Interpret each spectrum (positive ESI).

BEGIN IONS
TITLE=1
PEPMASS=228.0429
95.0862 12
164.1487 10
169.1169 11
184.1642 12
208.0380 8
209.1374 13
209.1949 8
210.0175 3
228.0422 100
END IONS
Precursor loses HF to 208.0380. Fragments with one fitting formula: 95.0862 C7H11+. No formula scored well. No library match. RT 8.9 min.

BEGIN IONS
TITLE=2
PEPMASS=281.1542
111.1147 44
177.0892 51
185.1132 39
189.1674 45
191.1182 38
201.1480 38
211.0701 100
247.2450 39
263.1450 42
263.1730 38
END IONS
Precursor loses H2O to 263.1450. No formula scored well. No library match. RT 3.8 min.

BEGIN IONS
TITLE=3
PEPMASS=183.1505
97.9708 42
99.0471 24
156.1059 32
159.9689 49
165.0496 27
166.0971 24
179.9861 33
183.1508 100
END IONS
Ion formula probably C10H19N2O+. This scan alone may not settle the call. Some main peaks are unassigned, so the spectrum may be mixed. RT 3.8 min.

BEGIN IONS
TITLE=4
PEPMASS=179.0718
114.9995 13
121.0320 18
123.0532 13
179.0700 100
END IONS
Ion formula probably C10H11O3+. May be an in-source fragment. RT 5.4 min.

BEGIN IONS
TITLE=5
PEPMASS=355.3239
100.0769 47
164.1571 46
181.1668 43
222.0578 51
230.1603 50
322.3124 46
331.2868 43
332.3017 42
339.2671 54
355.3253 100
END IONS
No formula scored well. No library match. RT 7.7 min.

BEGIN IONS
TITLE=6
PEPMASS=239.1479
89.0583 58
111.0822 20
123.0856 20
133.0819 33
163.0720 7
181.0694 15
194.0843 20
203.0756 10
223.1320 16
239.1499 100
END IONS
[M+H]+ of C10H22O6; best candidate, uncertain: pentaethylene glycol, OCCOCCOCCOCCOCCO. RT 1.7 min.

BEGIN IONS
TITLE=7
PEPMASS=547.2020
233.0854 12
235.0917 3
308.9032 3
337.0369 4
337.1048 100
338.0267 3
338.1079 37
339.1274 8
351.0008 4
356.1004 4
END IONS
Candidate ion formulas, none certain: C28H32N2NaO8+ 0.09. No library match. RT 1.0 min.

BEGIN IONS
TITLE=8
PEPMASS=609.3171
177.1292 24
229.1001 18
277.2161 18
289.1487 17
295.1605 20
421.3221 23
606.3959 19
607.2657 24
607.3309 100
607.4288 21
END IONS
No formula scored well. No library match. RT 8.0 min.

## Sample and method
Source given for the study: environmental samples
Acquired on: maXis
This injection: treatment: cadaver decomposition; method: reverse phase C18, positive ESI, maXis II; setting: semi-arid steppe facility; material: soil swab near human cadaver
Data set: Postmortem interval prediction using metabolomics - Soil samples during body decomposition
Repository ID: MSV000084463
